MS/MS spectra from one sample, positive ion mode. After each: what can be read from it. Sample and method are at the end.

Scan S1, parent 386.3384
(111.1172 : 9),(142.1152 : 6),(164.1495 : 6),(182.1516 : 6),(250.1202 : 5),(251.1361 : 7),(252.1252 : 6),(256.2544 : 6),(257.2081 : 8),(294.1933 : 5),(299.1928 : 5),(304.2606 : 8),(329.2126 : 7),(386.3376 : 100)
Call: Fragments with one fitting formula: 111.1172 C8H15+. Eluted at 505 s.

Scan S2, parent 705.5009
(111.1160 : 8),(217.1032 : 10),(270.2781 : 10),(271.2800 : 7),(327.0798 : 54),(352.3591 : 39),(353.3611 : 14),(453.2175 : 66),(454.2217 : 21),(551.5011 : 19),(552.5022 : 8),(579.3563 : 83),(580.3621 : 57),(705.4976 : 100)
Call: Tentative composition C45H70O4P+. Eluted at 515 s.

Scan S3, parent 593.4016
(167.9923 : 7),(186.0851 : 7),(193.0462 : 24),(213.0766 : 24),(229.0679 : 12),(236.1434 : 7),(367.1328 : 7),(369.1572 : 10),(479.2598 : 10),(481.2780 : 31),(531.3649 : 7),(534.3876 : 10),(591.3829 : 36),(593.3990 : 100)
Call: Ion C32H58NaO8+, likely [M+Na]+ of C32H58O8; structure open. This scan alone may not settle the call. Eluted at 522 s.
Possible structures for C32H58O8 [M+Na]+ (probability): tris(2-ethylhexyl) 2-acetyloxypropane-1,2,3-tricarboxylate, CCCCC(CC)COC(=O)CC(CC(=O)OCC(CC)CCCC)(OC(C)=O)C(=O)OCC(CC)CCCC, p=24% | not listed, p=76%

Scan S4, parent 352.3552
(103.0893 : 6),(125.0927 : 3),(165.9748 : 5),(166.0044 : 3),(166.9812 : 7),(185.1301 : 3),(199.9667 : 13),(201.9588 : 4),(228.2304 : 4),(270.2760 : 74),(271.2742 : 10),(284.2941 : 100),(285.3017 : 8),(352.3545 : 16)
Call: Precursor loses C5H8 to 284.2941. Tentative composition C23H46NO+. Eluted at 523 s.

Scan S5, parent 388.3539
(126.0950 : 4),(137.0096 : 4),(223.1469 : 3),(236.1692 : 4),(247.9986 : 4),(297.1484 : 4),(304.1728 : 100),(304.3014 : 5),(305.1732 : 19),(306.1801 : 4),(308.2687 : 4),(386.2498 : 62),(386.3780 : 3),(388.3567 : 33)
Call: Tentative composition C26H46NO+. This scan alone may not settle the call. Some main peaks are unassigned, so the spectrum may be mixed. Eluted at 528 s.

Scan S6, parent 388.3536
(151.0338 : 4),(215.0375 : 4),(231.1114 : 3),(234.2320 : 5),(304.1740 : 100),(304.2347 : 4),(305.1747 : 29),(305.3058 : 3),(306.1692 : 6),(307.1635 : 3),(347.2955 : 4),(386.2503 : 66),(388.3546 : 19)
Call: Tentative composition C26H46NO+. This scan alone may not settle the call. Some main peaks are unassigned, so the spectrum may be mixed. Eluted at 529 s.

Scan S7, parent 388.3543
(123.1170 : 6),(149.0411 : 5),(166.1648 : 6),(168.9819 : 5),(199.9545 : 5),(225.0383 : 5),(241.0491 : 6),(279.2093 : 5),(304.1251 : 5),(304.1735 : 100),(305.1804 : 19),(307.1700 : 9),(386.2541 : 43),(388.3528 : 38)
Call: The ion is C24H47NNaO+. This ion alone may not settle the call. Some main peaks are unassigned, so the spectrum may be mixed. Eluted at 530 s.

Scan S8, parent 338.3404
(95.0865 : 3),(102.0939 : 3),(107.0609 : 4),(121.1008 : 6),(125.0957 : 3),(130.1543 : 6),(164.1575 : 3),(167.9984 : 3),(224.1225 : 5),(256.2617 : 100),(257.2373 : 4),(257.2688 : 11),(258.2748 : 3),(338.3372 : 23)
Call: [M+H]+ of C22H43NO; a weak lead is N-cyclohexylhexadecanamide, CCCCCCCCCCCCCCCC(=O)NC1CCCCC1 or something close to it. This scan alone may not settle the call. Eluted at 532 s.
Possible structures for C22H43NO [M+H]+ (probability): N-cyclohexylhexadecanamide, CCCCCCCCCCCCCCCC(=O)NC1CCCCC1, p=67% | not listed, p=33%

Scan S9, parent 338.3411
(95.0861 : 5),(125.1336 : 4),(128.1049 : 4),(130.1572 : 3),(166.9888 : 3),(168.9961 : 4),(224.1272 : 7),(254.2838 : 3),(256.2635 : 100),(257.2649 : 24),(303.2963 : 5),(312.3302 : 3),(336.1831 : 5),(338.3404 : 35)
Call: Ion C22H44NO+, likely [M+H]+ of C22H43NO; structure open. This scan alone may not settle the call. Eluted at 533 s.
Possible structures for C22H43NO [M+H]+ (probability): N-cyclohexylhexadecanamide, CCCCCCCCCCCCCCCC(=O)NC1CCCCC1, p=27% | not listed, p=73%

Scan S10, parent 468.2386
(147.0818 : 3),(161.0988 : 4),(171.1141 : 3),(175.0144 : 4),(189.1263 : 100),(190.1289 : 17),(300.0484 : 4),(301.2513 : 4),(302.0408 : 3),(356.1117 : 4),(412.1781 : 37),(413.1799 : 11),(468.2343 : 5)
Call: Precursor loses C4H8 to 412.1781. Tentative composition C27H34NO6+. This scan alone may not settle the call. Eluted at 534 s.

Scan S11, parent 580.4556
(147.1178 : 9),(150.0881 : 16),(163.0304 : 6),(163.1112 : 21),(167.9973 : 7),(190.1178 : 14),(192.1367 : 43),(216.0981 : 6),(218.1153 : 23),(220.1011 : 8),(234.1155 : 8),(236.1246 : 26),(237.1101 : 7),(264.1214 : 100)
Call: Tentative composition C34H62NO6+. Eluted at 534 s.

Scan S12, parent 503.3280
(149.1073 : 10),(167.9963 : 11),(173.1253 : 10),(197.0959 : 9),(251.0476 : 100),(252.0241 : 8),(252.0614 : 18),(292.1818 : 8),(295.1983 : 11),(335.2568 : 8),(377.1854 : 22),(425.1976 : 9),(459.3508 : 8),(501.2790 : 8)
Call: Tentative composition C30H48O4P+. Eluted at 535 s.
Possible structures for C30H47O4P [M+H]+ (probability): bis(4-nonylphenyl) hydrogen phosphate, CCCCCCCCCc1ccc(OP(=O)(O)Oc2ccc(CCCCCCCCC)cc2)cc1, p=38% | dinonyl (2-phenylphenyl) phosphate, CCCCCCCCCOP(=O)(OCCCCCCCCC)Oc1ccccc1-c1ccccc1, p=4% | not listed, p=58%

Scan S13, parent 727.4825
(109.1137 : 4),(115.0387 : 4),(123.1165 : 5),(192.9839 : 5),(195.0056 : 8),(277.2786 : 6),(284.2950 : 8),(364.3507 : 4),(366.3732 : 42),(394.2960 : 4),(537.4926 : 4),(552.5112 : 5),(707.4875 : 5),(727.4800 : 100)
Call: Fragments with one fitting formula: 123.1165 C9H15+, 115.0387 C5H7O3+. Eluted at 535 s.

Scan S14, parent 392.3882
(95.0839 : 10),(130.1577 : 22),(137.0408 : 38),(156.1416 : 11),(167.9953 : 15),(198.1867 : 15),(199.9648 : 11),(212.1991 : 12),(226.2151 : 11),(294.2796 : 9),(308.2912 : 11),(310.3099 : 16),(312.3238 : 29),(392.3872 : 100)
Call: Tentative composition C26H50NO+. Eluted at 538 s.

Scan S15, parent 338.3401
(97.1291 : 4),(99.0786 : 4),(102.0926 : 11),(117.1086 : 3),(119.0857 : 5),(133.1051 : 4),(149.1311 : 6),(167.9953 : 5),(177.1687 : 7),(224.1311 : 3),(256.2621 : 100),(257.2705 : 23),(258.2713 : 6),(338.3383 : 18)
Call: [M+H]+ of C22H43NO; a weak lead is N-cyclohexylhexadecanamide, CCCCCCCCCCCCCCCC(=O)NC1CCCCC1 or something close to it. Eluted at 540 s.
Possible structures for C22H43NO [M+H]+ (probability): N-cyclohexylhexadecanamide, CCCCCCCCCCCCCCCC(=O)NC1CCCCC1, p=39% | not listed, p=61%

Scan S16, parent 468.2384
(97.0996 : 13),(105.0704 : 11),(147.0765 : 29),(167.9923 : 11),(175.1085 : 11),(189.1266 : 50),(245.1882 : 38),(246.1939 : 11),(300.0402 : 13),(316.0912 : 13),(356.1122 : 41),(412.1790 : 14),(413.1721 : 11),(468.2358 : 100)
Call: Tentative composition C27H34NO6+. This scan alone may not settle the call. Eluted at 542 s.

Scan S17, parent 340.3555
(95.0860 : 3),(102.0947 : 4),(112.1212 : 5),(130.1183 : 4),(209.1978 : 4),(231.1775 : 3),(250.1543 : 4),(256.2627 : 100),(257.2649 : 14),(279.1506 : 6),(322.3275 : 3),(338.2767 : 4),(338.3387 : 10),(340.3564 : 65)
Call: Ion C22H46NO+, likely [M+H]+ of C22H45NO; structure open. This scan alone may not settle the call. Eluted at 544 s.
Possible structures for C22H45NO [M+H]+ (probability): N-hexylhexadecanamide, CCCCCCCCCCCCCCCC(=O)NCCCCCC, p=37% | Docosanamide, CCCCCCCCCCCCCCCCCCCCCC(N)=O, p=3% | not listed, p=60%

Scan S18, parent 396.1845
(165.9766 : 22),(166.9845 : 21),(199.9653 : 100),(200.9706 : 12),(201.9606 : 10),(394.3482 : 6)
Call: Tentative composition C21H34NS3+. This scan alone may not settle the call. Some main peaks are unassigned, so the spectrum may be mixed. Eluted at 546 s.

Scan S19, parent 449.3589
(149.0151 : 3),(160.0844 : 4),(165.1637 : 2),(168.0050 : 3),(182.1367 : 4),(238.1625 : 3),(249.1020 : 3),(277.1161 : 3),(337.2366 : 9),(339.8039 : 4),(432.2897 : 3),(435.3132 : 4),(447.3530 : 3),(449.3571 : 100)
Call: Tentative composition C26H50NaO4+. This ion alone may not settle the call. Eluted at 550 s.

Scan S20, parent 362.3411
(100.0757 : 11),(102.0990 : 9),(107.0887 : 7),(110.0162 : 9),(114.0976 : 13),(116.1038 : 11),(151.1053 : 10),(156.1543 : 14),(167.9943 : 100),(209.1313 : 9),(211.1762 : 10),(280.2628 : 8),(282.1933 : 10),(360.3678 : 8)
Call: Tentative composition C22H45NNaO+. This ion alone may not settle the call. Some main peaks are unassigned, so the spectrum may be mixed. Eluted at 551 s.

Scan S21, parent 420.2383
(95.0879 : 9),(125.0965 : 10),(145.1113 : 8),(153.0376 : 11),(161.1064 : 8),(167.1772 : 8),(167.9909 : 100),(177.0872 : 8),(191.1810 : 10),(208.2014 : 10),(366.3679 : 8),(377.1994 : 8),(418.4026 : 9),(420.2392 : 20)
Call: Tentative composition C24H38NOS2+. This scan alone may not settle the call. Eluted at 555 s.

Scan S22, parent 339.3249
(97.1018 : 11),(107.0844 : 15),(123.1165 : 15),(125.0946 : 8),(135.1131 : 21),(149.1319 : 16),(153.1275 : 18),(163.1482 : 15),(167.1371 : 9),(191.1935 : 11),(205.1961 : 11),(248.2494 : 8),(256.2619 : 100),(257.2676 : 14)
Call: Tentative composition C22H43O2+. Some main peaks are unassigned, so the spectrum may be mixed. Eluted at 558 s.

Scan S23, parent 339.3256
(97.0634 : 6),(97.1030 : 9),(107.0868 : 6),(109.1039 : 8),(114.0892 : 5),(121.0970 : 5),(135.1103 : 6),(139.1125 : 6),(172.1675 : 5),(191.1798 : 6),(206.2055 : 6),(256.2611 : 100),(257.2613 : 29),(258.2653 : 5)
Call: Tentative composition C22H43O2+. This scan alone may not settle the call. Some main peaks are unassigned, so the spectrum may be mixed. Eluted at 559 s.

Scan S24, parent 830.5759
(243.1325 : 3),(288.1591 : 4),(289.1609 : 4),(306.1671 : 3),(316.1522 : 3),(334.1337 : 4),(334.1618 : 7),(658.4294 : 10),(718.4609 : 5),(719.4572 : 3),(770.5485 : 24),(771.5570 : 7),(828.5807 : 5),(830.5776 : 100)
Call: Unassigned. Eluted at 563 s.

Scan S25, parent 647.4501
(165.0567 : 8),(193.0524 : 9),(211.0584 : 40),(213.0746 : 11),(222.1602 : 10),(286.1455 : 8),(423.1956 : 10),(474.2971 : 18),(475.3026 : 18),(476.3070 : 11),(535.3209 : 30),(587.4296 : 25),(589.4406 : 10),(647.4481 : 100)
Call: Precursor loses C2H4O2 to 587.4296. Eluted at 567 s.

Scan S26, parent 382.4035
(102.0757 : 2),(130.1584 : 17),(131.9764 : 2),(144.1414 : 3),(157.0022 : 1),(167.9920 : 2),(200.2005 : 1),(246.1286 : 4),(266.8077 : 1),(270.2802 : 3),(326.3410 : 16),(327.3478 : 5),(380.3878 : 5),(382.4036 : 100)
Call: Precursor loses C4H8 to 326.3410. Tentative composition C25H52NO+. Eluted at 569 s.

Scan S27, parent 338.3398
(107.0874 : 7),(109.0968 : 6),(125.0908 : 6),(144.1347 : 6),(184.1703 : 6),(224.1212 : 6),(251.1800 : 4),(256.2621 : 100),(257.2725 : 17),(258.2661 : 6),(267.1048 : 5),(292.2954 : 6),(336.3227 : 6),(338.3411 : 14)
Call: Ion C22H44NO+, likely [M+H]+ of C22H43NO; structure open. This scan alone may not settle the call. Eluted at 570 s.

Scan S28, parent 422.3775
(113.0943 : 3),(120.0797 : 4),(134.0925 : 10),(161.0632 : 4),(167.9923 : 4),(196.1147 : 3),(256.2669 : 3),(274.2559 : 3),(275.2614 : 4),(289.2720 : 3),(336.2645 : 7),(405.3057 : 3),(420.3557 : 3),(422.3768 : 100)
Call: The ion is C30H48N+. This scan alone may not settle the call. Eluted at 570 s.

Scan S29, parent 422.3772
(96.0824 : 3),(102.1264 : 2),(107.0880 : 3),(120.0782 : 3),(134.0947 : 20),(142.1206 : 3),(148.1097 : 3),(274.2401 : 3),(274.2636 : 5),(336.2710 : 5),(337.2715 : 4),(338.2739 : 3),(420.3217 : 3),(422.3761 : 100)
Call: Tentative composition C30H48N+. Eluted at 571 s.

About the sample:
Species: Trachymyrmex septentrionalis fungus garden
Acquired on: maXis
Sample: material: fungus garden; latitude and longitude as deposited: 34.58 N, 78.45 W; method: reverse phase C18, ESI positive, maXis Q-TOF; extract: dichloromethane-methanol 2:1
Project: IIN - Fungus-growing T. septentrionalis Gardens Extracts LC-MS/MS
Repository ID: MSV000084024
